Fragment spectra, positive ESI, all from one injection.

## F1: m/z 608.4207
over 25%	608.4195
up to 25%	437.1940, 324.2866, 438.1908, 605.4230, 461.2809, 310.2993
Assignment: Best ion formula, uncertain: C31H64NO6P2+. This scan alone may not settle the call. tR 474 s.

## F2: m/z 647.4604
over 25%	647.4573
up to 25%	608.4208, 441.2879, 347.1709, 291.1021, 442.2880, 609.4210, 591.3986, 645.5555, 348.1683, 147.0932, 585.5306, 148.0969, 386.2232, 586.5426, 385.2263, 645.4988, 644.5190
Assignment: Best ion formula, uncertain: C42H64O3P+. The call may need more than this one scan. tR 474 s.

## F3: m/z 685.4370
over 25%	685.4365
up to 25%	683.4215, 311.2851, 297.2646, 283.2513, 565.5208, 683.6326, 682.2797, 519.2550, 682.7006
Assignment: The ion is C42H63NaO4P+. This ion alone may not settle the call. tR 493 s.

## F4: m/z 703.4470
over 25%	551.3253 [C32H49NaO4P+ loss of C10H16O], 495.2634 [C28H41NaO4P+], 607.3888 [C36H57NaO4P+ loss of C6H8O], 663.4535, 439.1953
up to 25%	701.4130, 608.3895, 552.3289, 496.2625, 664.4605, 701.4702, 158.9404, 383.1283
Assignment: Best ion formula, uncertain: C42H65NaO5P+. tR 508 s.

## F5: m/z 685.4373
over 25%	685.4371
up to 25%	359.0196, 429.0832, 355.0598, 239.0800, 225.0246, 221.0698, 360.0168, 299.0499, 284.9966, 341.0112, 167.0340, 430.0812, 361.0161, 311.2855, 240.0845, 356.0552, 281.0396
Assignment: Best ion formula, uncertain: C42H63NaO4P+. This ion alone may not settle the call. tR 530 s.

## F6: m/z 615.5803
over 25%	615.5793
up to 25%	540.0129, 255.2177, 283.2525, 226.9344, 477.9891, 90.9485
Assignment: Best ion formula, uncertain: C38H76N2NaO2+. This scan alone may not settle the call. tR 534 s.

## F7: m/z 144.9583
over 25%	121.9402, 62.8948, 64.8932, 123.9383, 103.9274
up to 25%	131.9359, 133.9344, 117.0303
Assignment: Likely inorganic or metal-containing ion. tR 554 s.

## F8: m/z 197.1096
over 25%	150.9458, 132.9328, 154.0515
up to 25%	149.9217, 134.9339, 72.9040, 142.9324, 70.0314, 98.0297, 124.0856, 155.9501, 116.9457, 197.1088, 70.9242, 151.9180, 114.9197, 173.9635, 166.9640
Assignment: Likely inorganic or metal-containing ion. tR 566 s.

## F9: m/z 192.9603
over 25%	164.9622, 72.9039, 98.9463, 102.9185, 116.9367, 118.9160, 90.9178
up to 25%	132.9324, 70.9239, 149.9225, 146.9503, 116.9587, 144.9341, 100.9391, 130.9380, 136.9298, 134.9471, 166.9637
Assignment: Likely inorganic or metal-containing ion. tR 568 s.

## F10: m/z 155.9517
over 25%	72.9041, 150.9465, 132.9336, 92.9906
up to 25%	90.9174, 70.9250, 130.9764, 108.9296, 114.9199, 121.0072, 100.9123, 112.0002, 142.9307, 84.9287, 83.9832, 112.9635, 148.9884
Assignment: Likely inorganic or metal-containing ion. tR 568 s.

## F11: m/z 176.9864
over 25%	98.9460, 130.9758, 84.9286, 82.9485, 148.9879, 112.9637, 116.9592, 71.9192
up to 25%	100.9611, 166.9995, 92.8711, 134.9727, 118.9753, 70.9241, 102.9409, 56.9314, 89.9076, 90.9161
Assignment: Likely inorganic or metal-containing ion. tR 571 s.

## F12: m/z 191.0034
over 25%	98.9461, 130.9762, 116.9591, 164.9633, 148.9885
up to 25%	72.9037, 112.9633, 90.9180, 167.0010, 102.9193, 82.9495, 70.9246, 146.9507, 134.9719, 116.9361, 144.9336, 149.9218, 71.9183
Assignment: Likely inorganic or metal-containing ion. tR 571 s.

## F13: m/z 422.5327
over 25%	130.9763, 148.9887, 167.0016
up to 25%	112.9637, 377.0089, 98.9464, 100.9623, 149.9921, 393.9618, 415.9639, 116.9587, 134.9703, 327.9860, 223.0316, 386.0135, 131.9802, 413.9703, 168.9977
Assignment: Likely inorganic or metal-containing ion. tR 574 s.

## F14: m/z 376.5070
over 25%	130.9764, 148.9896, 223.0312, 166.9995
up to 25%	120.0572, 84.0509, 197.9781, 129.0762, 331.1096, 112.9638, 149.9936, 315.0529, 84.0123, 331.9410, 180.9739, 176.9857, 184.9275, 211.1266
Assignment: Likely inorganic or metal-containing ion. This scan alone may not settle the call. tR 574 s.

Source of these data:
Sample origin: Staphylococcus sp.
Instrument: impact HD
Run details: setting: human skin isolate; material: culture extract of skin isolate; medium: TSB; extract: SPE HLB, 100% MeOH elution
Study: Human Skin Microbiome Isolates
